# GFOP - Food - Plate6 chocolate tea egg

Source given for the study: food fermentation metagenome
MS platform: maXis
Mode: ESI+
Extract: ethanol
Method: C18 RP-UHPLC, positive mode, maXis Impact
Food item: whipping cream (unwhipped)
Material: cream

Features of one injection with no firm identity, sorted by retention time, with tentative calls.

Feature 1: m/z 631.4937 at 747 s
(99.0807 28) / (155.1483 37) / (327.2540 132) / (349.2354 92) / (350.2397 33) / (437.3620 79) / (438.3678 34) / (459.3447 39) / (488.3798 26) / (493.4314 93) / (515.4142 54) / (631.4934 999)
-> Tentative composition C37H68NaO6+.
Peak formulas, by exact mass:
- m/z 99.0807 C6H11O+
- m/z 327.2540 C19H35O4+
- m/z 349.2354 C19H34NaO4+
- m/z 459.3447 C27H48NaO4+
- m/z 631.4934 C37H68NaO6+ precursor

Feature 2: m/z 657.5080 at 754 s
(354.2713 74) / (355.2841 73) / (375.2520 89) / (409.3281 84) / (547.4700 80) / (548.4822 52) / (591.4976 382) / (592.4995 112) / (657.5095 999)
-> Tentative composition C39H70NaO6+.
Peak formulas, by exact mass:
- m/z 355.2841 C21H39O4+
- m/z 375.2520 C21H36NaO4+
- m/z 547.4700 C33H64NaO4+
- m/z 548.4822 C35H64O4+•
- m/z 657.5095 C39H70NaO6+ precursor

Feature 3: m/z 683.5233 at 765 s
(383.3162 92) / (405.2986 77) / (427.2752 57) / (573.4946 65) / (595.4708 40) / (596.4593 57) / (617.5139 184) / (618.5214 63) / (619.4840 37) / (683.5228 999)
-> Tentative composition C41H72NaO6+.
Peak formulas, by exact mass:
- m/z 383.3162 C23H43O4+
- m/z 405.2986 C23H42NaO4+
- m/z 595.4708 C37H64NaO4+ (loss of C4H8O2)
- m/z 683.5228 C41H72NaO6+ precursor
